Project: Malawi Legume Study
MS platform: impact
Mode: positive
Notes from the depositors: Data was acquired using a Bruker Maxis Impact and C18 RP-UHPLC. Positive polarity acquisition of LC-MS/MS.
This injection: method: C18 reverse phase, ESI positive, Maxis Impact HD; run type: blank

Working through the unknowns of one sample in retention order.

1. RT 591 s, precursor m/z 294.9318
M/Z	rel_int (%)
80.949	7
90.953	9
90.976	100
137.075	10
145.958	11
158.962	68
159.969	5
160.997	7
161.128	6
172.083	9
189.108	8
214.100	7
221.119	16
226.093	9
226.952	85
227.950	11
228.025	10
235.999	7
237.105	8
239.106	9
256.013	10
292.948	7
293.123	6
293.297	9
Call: Reads as inorganic or metal-containing ion. Estimated probability 0.80.

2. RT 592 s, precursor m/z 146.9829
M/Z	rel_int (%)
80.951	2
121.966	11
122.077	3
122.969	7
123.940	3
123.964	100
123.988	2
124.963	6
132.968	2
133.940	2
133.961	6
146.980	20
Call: Reads as inorganic or metal-containing ion. Estimated probability 0.80.

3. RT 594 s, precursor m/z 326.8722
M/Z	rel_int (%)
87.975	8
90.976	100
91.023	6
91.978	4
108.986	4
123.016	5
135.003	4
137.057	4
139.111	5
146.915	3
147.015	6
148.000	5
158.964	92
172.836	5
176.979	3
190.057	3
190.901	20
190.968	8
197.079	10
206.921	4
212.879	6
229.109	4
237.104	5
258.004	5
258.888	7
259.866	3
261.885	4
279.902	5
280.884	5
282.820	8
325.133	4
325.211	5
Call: Reads as inorganic or metal-containing ion. Estimated probability 0.80.

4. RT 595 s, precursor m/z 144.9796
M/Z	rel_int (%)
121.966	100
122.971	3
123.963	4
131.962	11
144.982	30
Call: Reads as inorganic or metal-containing ion. Estimated probability 0.80.

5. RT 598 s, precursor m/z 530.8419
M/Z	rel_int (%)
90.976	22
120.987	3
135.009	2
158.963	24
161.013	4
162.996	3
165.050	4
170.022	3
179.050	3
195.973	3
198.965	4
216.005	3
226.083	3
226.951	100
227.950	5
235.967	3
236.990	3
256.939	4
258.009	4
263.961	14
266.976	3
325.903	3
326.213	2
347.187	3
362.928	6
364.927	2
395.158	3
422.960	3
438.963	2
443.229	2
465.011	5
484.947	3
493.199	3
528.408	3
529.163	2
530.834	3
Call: Reads as inorganic or metal-containing ion. Estimated probability 0.80.

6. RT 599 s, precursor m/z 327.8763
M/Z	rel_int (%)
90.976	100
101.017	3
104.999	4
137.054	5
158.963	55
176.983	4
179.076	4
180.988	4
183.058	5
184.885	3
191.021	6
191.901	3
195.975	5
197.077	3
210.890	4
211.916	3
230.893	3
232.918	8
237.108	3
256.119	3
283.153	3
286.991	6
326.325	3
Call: Reads as inorganic or metal-containing ion. Estimated probability 0.80.

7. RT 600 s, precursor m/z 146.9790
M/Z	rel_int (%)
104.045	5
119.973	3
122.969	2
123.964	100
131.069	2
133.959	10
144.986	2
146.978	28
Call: Reads as inorganic or metal-containing ion. Estimated probability 0.80.

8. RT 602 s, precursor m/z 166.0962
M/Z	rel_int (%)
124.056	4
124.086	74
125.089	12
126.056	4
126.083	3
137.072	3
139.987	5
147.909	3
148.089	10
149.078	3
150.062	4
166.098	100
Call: Best ion formula, uncertain: C8H12N3O+. A better scan would help confirm this. Estimated probability 0.74.
Fragment ions: m/z 124.086 C6H10N3+ loss of C2H2O; m/z 166.098 C8H12N3O+ precursor

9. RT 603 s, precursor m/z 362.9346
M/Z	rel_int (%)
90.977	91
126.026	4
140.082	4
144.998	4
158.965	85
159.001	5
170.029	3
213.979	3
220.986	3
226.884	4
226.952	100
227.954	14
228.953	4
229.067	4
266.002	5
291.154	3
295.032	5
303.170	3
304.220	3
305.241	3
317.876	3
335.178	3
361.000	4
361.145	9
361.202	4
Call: Probably not a sample metabolite as such: salt cluster ion, C2H9O10SNa6+. Estimated probability 0.97.

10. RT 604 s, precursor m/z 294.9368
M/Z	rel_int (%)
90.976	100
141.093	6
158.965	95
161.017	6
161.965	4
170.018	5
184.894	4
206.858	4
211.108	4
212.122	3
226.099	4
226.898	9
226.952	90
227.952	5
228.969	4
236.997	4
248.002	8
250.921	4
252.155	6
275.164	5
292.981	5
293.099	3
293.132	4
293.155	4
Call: Reads as inorganic or metal-containing ion. Estimated probability 0.80.

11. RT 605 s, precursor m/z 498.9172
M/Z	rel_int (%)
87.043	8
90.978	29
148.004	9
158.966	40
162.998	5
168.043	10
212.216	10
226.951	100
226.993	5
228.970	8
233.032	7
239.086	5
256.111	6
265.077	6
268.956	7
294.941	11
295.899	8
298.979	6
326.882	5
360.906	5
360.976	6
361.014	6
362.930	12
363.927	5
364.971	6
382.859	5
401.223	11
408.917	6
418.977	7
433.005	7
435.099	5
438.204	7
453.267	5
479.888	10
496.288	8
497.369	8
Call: Reads as inorganic or metal-containing ion. A better scan would help confirm this. Estimated probability 0.56.

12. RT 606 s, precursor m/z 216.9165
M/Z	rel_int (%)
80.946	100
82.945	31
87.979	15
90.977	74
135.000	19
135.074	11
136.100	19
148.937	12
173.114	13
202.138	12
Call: Reads as inorganic or metal-containing ion. Estimated probability 0.80.

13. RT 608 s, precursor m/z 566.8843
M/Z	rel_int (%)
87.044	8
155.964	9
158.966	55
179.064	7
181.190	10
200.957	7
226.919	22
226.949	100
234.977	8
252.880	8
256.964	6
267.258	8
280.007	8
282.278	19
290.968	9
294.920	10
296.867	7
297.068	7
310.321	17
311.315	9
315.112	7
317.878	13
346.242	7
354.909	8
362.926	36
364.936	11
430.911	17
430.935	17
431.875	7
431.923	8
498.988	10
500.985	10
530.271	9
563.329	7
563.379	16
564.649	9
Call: Reads as inorganic or metal-containing ion. A better scan would help confirm this. Estimated probability 0.55.

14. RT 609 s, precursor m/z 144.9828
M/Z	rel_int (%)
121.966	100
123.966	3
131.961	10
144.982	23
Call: Reads as inorganic or metal-containing ion. Estimated probability 0.80.

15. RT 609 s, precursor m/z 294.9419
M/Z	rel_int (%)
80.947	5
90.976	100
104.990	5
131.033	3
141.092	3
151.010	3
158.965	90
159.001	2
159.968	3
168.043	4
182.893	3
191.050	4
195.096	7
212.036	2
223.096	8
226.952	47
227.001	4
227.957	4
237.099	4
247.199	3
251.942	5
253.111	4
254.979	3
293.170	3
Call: Probably not a sample metabolite as such: salt cluster ion, C4O4F6Na3+. Estimated probability 0.97.

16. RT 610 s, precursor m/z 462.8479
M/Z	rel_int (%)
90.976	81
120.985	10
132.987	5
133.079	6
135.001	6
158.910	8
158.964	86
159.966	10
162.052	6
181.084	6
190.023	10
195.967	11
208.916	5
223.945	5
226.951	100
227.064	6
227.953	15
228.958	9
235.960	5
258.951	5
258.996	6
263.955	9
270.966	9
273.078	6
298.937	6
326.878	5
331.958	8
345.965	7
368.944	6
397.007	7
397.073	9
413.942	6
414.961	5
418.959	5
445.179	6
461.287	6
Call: Reads as inorganic or metal-containing ion. A better scan would help confirm this. Estimated probability 0.73.
